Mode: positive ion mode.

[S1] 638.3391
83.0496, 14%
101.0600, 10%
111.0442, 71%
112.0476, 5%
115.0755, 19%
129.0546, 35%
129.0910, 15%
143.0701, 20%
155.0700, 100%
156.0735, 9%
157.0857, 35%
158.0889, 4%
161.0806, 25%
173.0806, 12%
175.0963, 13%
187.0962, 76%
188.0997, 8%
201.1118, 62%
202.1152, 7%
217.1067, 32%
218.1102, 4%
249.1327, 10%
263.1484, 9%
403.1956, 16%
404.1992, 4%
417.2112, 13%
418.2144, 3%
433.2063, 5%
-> Formula candidates: C29H52NO14+ 0.31. It comes off at 5.6 min.

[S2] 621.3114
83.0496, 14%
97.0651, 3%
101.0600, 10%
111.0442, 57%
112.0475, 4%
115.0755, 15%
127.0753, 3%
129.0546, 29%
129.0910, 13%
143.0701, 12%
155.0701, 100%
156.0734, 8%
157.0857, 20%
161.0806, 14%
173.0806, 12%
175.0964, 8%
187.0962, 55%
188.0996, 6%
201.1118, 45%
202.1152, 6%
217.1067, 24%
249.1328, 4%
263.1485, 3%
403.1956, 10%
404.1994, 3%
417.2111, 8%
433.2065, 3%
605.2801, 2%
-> Formula candidates: C29H49O14+ 0.42. It comes off at 5.6 min.

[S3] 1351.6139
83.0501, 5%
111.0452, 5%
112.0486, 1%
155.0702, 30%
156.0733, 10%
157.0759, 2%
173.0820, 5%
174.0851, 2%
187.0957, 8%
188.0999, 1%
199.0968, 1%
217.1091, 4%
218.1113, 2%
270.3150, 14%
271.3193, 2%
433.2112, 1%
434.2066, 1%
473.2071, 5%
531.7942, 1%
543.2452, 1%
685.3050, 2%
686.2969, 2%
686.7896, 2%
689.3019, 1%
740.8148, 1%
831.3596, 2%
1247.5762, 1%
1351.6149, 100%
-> Fragments with one fitting formula: 111.0452 C6H7O2+, 83.0501 C5H7O+. It comes off at 6.0 min.

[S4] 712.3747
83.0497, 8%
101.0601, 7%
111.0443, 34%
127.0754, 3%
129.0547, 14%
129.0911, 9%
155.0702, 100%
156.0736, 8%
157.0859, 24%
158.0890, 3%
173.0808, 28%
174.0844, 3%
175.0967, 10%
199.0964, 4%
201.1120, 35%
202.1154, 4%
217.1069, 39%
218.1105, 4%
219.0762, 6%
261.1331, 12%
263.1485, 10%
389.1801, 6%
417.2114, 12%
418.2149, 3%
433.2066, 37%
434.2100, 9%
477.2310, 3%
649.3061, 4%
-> Ion formula probably C32H58NO16+. Another ion of the same compound would help confirm this. It comes off at 5.1 min.
Annotated peaks: 649.3061 C30H49O15+ loss of C2H9NO; 433.2066 C20H33O10+; 417.2114 C20H33O9+; 389.1801 C18H29O9+; 263.1485 C12H23O6+; 261.1331 C12H21O6+; 201.1120 C10H17O4+; 175.0967 C8H15O4+; 157.0859 C8H13O3+; 129.0911 C7H13O2+; 129.0547 C6H9O3+; 111.0443 C6H7O2+; 101.0601 C5H9O2+; 83.0497 C5H7O+

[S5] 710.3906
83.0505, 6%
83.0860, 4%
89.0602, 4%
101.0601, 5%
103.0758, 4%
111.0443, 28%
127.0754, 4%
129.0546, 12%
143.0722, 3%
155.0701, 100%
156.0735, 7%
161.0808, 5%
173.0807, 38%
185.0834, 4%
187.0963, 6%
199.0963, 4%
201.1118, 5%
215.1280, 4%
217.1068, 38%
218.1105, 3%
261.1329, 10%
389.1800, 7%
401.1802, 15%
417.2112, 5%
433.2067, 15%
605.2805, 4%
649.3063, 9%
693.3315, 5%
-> Fragments with one fitting formula: 83.0505 C5H7O+. Formula candidates: C40H56NO10+ 0.14. It comes off at 5.1 min.

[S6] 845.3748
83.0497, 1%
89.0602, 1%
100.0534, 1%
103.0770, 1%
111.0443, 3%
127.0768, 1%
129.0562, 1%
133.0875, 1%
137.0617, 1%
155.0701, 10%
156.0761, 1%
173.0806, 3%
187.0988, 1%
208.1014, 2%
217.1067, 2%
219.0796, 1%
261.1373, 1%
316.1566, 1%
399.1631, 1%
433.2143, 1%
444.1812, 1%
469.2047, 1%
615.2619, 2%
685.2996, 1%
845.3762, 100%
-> Fragments with one fitting formula: 127.0768 C7H11O2+, 89.0602 C4H9O2+. It comes off at 5.8 min.

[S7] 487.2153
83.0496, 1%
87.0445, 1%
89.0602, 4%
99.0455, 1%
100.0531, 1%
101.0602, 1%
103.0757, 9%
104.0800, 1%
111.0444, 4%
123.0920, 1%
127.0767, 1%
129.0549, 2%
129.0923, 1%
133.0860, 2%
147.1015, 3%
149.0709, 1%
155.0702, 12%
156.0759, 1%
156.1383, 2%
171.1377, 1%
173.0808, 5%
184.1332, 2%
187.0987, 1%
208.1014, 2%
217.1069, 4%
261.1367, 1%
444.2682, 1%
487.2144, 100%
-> Ion formula probably C21H36NaO11+. Another ion of the same compound would help confirm this. It comes off at 5.1 min.
Annotated peaks: 487.2144 C21H36NaO11+ precursor; 171.1377 C10H19O2+; 147.1015 C7H15O3+; 133.0860 C6H13O3+; 129.0923 C7H13O2+; 129.0549 C6H9O3+; 127.0767 C7H11O2+; 111.0444 C6H7O2+; 103.0757 C5H11O2+; 101.0602 C5H9O2+; 89.0602 C4H9O2+; 87.0445 C4H7O2+; 83.0496 C5H7O+

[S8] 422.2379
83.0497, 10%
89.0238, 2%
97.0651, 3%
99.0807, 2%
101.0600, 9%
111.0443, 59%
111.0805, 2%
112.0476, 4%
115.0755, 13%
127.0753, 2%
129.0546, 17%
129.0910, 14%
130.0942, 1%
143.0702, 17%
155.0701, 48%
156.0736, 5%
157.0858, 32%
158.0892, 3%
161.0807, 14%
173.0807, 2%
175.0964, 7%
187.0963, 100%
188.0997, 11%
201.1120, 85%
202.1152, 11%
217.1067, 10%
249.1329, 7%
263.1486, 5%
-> Formula candidates: C19H36NO9+ 0.62. If right, neutral C19H32O9, [M+NH4]+. If C19H36NO9+: assigned ions: 263.1486 C12H23O6+, 249.1329 C11H21O6+, 201.1120 C10H17O4+, 187.0963 C9H15O4+, 175.0964 C8H15O4+, 161.0807 C7H13O4+, 157.0858 C8H13O3+, 143.0702 C7H11O3+, 129.0910 C7H13O2+, 129.0546 C6H9O3+, 115.0755 C6H11O2+, 111.0443 C6H7O2+, 101.0600 C5H9O2+, 83.0497 C5H7O+. It comes off at 5.0 min.

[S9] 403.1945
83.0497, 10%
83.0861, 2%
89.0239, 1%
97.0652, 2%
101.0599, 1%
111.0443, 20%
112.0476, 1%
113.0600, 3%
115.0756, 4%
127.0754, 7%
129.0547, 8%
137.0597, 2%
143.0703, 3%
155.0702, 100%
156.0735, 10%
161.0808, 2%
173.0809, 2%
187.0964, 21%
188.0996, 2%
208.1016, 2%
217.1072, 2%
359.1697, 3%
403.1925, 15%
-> Formula candidates: C19H31O9+ 0.29. It comes off at 5.3 min.

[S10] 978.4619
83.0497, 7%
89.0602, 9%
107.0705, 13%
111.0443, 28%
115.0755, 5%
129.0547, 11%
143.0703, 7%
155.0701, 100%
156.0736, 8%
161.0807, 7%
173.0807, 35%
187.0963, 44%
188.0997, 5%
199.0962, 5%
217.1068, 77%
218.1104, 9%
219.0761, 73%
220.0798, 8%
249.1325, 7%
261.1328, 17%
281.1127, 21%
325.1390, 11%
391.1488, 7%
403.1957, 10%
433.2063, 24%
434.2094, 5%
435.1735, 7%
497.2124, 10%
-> Fragments with one fitting formula: 107.0705 C4H11O3+, 89.0602 C4H9O2+. It comes off at 5.2 min.

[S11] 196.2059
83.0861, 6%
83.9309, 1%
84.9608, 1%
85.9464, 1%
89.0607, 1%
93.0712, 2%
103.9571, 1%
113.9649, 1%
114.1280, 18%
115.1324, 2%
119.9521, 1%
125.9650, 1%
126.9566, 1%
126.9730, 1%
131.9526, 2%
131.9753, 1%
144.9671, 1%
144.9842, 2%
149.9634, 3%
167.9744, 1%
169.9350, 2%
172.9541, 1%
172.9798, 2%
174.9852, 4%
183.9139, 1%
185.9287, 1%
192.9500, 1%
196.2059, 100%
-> [M+H]+ of C13H25N; a weak lead is N,N-Dicyclohexylmethylamine, CN(C1CCCCC1)C1CCCCC1 or something close to it. It comes off at 11.7 min.
Ranked candidates for C13H25N [M+H]+: 31% N,N-Dicyclohexylmethylamine, CN(C1CCCCC1)C1CCCCC1; 4% CCC=CCCCNC1CCCCC1 (in silico); 65% something else
Annotated peaks: 196.2059 C13H26N+ precursor; 114.1280 C7H16N+ loss of C6H10; 93.0712 C7H9+; 83.0861 C6H11+

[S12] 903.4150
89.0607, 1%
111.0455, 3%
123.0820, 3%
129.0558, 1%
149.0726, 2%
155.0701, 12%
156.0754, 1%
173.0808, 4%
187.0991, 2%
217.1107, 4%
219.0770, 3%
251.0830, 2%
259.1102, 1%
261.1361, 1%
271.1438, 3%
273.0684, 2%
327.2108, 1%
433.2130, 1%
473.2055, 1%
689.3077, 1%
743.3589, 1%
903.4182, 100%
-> Fragments with one fitting formula: 129.0558 C6H9O3+, 89.0607 C4H9O2+. It comes off at 5.6 min.

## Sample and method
Source: Homo sapiens
Instrument: Q Exactive
Preparation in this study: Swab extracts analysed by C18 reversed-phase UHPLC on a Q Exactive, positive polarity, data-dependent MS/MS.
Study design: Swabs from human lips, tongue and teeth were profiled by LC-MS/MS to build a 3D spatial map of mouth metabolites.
Method: C18 RP-UHPLC, Q Exactive, positive mode
Material: mouth swab
Dataset: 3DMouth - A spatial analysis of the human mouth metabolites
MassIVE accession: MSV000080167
